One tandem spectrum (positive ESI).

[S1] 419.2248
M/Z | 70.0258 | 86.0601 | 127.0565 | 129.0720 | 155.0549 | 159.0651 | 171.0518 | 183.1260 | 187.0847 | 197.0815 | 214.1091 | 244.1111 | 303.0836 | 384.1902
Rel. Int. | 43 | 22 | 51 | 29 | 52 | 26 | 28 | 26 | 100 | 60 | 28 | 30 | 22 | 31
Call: By mass alone: 86.0601 C4H8NO+. Elutes at 74 s.

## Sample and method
Sample origin: Paenibacillus
Instrument: impact HD
Run details: material: bacterial culture extract; time: 48 h; treatment: coffee extract; medium: BHI
Dataset: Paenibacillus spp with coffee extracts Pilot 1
